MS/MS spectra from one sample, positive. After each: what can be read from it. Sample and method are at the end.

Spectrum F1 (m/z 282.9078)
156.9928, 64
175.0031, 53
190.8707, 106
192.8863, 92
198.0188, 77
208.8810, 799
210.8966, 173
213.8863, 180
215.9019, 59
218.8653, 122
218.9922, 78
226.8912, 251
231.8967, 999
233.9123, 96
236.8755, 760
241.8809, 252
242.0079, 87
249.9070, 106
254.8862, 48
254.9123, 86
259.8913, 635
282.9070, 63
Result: Likely inorganic or metal-containing ion. Confidence 0.80. It comes off at 0.3 min.

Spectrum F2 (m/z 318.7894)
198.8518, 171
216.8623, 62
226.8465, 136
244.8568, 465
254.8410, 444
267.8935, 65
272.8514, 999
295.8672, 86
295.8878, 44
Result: Likely inorganic or metal-containing ion. Confidence 0.80. It comes off at 0.4 min.

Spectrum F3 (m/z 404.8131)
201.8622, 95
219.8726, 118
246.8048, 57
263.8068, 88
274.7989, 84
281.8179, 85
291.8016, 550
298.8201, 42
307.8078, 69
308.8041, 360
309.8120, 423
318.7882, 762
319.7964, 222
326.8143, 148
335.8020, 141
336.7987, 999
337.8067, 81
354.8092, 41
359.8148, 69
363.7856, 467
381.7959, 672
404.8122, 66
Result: Likely inorganic or metal-containing ion. Confidence 0.80. It comes off at 0.4 min.

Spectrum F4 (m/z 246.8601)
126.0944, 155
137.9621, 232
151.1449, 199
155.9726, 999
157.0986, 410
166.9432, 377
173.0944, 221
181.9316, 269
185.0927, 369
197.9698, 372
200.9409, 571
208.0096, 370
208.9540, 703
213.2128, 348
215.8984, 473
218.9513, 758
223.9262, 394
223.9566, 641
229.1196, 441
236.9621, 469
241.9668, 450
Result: Likely inorganic or metal-containing ion. Confidence 0.65. It comes off at 0.4 min.

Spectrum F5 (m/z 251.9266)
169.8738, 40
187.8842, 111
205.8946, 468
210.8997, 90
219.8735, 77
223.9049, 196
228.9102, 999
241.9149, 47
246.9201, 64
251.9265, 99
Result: Likely inorganic or metal-containing ion. Confidence 0.65. It comes off at 0.5 min.

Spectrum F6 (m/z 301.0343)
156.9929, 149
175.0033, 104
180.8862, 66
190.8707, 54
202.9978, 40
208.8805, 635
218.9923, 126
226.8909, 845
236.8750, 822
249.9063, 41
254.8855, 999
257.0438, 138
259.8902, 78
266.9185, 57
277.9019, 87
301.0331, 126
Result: Likely inorganic or metal-containing ion. Confidence 0.65. It comes off at 0.5 min.

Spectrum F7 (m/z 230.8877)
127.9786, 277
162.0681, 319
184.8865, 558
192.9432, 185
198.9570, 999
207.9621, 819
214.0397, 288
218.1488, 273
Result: Likely inorganic or metal-containing ion. Confidence 0.65. It comes off at 0.6 min.

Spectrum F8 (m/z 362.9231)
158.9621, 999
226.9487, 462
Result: Likely inorganic or metal-containing ion. Confidence 0.65. It comes off at 0.6 min.

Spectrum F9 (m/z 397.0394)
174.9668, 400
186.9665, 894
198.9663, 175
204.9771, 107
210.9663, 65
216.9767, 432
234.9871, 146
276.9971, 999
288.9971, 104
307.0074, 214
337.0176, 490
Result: Likely inorganic or metal-containing ion. Confidence 0.80. It comes off at 0.7 min.

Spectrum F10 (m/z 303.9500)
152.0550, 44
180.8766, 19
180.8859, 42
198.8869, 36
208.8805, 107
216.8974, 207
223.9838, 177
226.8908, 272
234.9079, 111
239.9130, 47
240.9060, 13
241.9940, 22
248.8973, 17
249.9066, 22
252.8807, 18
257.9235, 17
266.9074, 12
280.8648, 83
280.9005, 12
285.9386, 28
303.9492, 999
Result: Likely inorganic or metal-containing ion. Confidence 0.80. It comes off at 0.7 min.

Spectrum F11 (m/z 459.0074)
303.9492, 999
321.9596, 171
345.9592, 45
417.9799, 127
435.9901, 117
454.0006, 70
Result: Likely inorganic or metal-containing ion. Confidence 0.80. It comes off at 0.7 min.

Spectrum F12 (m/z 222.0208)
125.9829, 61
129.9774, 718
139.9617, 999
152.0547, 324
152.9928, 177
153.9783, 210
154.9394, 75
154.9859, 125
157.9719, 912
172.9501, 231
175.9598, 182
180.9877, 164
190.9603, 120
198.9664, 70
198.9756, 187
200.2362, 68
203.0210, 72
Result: Likely inorganic or metal-containing ion. Confidence 0.80. It comes off at 0.7 min.

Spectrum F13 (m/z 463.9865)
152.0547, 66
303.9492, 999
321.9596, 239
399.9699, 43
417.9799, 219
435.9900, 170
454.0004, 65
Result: Likely inorganic or metal-containing ion. Confidence 0.65. It comes off at 0.7 min.

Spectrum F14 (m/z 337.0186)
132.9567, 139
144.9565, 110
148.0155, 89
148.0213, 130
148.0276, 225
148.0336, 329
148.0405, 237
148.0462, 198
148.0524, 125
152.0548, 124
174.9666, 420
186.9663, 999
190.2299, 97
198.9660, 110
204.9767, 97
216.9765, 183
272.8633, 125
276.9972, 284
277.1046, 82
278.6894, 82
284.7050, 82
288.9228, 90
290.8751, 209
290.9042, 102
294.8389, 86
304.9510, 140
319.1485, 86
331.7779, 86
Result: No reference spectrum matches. No formula scored well. Losses from the precursor: C2H4O2 to 276.9972, C6H10O5 to 174.9666. It comes off at 0.7 min.

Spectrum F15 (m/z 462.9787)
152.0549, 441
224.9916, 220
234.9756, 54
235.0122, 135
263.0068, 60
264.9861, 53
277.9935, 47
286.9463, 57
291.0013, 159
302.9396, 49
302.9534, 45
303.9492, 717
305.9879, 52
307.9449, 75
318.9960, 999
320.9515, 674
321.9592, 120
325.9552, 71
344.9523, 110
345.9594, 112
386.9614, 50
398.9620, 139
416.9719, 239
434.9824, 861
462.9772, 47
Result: Likely inorganic or metal-containing ion. Confidence 0.80. It comes off at 0.9 min.

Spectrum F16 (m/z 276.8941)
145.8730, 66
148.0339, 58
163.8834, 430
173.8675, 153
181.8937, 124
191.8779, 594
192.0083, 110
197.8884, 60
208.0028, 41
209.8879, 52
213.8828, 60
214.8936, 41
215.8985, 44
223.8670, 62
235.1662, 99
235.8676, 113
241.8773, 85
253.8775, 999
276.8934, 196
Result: Likely inorganic or metal-containing ion. Confidence 0.80. It comes off at 1.0 min.

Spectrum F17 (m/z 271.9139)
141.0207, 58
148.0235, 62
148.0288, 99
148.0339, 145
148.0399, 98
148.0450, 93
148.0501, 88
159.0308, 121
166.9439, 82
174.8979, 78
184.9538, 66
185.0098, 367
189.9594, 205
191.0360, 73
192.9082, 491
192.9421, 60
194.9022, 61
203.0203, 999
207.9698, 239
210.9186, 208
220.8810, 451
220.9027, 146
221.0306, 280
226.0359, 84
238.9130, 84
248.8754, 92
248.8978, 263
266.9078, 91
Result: Likely inorganic or metal-containing ion. Confidence 0.80. It comes off at 1.1 min.

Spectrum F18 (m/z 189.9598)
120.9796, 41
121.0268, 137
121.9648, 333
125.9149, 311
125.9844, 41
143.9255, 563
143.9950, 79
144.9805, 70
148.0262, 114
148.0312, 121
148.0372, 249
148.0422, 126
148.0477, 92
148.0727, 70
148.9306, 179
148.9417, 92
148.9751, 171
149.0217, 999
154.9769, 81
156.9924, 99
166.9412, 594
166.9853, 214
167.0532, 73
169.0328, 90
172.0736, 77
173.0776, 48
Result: Likely inorganic or metal-containing ion. Confidence 0.80. It comes off at 1.1 min.

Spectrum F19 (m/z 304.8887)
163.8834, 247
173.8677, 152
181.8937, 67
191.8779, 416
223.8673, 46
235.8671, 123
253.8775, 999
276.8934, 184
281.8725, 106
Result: Likely inorganic or metal-containing ion. Confidence 0.80. It comes off at 1.2 min.

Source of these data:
Mass spectrometer: Orbitrap Fusion
Preparation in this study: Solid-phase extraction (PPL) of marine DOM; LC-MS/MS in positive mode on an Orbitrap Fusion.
Method: positive mode MS2, Orbitrap Fusion
Run type: pooled QC
Dataset: DOM Interlab-LCMS 2021 - lab20
Keywords: DOM, Inter-Lab study
